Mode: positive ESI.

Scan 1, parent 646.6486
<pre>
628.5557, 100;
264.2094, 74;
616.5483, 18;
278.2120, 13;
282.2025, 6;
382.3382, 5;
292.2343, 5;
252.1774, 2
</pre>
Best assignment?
Ion formula C43H84NO2+; adduct and structure open. This scan alone may not settle the call. Much of the strong signal is not assigned to this ion. RT 25.7 min.

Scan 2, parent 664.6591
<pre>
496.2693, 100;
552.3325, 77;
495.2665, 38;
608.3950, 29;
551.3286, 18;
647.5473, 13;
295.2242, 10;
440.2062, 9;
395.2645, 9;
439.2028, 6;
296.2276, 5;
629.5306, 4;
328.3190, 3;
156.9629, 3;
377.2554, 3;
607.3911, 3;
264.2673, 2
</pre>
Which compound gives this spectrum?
Tentative composition C43H86NO3+. Much of the strong signal is not assigned to this ion. RT 25.7 min.

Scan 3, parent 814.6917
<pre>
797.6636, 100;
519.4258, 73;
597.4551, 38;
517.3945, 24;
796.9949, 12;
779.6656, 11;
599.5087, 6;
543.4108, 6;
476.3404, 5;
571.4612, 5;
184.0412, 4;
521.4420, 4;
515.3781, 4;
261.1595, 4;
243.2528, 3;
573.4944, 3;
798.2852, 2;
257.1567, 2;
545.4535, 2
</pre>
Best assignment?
Tentative composition C51H92NO6+. RT 25.7 min.

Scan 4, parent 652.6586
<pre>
634.6480, 100 "C42H84NO2+ (H2O lost)";
284.2601, 11;
302.2715, 10;
616.6364, 8;
635.4235, 3;
368.3992, 3
</pre>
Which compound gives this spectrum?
C42H86NO3+; most likely C42H85NO3 as [M+H]+. No structure assigned. RT 25.8 min.

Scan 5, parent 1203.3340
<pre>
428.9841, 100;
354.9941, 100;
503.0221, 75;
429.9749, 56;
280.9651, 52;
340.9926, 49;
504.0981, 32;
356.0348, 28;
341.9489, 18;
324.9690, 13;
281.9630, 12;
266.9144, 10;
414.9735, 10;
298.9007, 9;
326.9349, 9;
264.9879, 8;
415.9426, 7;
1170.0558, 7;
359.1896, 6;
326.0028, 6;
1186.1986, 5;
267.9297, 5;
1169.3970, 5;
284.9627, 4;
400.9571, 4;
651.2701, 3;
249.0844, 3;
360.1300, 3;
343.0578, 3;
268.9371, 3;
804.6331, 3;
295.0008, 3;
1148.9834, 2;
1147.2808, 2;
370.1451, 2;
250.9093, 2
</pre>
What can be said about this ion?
Likely siloxane background ion. This scan alone may not settle the call. RT 25.8 min.

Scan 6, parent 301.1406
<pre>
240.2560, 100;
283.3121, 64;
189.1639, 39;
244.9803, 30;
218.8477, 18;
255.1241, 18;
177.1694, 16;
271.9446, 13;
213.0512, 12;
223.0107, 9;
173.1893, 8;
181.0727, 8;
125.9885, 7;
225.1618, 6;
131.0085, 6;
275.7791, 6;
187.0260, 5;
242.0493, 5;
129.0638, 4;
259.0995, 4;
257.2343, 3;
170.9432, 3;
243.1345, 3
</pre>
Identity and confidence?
Tentative composition C16H22NaO4+. This scan alone may not settle the call. RT 25.8 min.

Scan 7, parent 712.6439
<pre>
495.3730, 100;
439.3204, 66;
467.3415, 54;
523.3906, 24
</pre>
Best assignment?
Ion formula C43H86NO6+; adduct and structure open. This scan alone may not settle the call. Much of the strong signal is not assigned to this ion. RT 25.9 min.

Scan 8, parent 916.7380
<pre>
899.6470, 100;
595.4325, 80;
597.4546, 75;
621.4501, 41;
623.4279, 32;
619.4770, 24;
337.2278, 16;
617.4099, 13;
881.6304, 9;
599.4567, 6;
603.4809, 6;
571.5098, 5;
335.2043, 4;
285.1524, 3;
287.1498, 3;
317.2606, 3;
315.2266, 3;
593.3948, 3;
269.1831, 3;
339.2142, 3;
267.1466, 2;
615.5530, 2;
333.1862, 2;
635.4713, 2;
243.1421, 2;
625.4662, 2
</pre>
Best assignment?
Tentative composition C59H98NO6+. RT 25.9 min.

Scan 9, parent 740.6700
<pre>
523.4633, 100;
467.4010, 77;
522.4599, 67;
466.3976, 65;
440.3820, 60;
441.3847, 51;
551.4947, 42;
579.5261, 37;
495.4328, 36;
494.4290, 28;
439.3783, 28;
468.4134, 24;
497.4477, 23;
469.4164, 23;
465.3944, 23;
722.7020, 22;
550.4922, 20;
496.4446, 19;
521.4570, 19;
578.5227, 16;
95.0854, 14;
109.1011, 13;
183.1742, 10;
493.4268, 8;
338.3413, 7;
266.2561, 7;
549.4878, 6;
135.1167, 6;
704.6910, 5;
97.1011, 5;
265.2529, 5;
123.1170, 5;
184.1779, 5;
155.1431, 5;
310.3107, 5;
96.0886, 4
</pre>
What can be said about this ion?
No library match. No formula scored well. By mass alone: 135.1167 C10H15+, 123.1170 C9H15+, 109.1011 C8H13+, 97.1011 C7H13+, 95.0854 C7H11+. RT 26.0 min.

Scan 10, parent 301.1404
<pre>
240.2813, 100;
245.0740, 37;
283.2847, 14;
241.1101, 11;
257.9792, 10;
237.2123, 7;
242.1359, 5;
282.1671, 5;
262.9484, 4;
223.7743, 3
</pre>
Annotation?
Ion formula C16H22NaO4+; adduct and structure open. This ion alone may not settle the call. Much of the strong signal is not assigned to this ion. RT 26.0 min.

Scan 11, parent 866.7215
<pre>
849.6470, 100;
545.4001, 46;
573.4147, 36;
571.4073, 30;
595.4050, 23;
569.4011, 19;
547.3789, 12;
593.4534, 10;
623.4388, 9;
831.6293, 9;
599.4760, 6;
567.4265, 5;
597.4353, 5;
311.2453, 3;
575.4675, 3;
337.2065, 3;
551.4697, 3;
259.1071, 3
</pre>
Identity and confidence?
Tentative composition C55H96NO6+. Much of the strong signal is not assigned to this ion. RT 26.0 min.

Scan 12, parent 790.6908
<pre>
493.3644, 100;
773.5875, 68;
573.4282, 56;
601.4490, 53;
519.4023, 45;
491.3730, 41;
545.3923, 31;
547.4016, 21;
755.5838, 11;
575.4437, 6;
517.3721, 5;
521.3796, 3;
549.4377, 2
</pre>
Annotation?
Ion formula C49H92NO6+; adduct and structure open. This scan alone may not settle the call. Much of the strong signal is not assigned to this ion. RT 26.1 min.

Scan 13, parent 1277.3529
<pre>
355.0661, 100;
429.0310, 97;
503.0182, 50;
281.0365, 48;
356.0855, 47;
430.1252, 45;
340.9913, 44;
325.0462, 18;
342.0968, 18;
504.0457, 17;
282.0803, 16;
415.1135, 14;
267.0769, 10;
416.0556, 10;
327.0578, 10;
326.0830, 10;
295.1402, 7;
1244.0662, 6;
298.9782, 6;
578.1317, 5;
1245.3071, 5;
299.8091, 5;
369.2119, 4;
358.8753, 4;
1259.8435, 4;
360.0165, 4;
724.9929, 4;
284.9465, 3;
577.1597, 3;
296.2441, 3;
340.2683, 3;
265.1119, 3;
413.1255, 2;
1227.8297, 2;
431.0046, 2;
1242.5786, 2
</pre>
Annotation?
Likely siloxane background ion. This scan alone may not settle the call. RT 26.1 min.

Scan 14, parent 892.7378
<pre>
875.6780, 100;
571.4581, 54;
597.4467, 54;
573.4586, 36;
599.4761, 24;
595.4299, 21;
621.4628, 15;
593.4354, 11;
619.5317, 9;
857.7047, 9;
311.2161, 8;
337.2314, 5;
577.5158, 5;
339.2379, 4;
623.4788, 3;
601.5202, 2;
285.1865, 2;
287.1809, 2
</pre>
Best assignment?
Tentative composition C57H98NO6+. RT 26.2 min.

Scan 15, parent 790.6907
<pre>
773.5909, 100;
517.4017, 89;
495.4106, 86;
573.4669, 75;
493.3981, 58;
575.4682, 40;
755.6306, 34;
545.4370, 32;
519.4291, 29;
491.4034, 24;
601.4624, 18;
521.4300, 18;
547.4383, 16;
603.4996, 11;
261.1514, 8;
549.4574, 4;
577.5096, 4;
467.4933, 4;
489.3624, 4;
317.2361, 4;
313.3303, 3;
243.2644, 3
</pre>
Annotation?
Tentative composition C49H92NO6+. Much of the strong signal is not assigned to this ion. RT 26.2 min.

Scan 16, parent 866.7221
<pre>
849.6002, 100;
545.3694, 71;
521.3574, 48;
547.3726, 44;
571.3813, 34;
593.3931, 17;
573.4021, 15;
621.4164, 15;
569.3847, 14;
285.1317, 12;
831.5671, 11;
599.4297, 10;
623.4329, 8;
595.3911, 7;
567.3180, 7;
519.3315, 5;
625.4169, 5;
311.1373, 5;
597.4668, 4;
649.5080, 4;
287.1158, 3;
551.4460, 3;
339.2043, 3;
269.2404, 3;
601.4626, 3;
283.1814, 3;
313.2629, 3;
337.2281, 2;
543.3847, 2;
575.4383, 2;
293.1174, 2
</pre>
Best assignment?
Tentative composition C55H96NO6+. Much of the strong signal is not assigned to this ion. RT 26.2 min.

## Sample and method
Organism: Homo sapiens
Instrument: LTQ Velos ETD
Clinical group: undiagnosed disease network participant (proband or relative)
Material: blood plasma
Method: LC-MS/MS lipidomics, positive mode
Project: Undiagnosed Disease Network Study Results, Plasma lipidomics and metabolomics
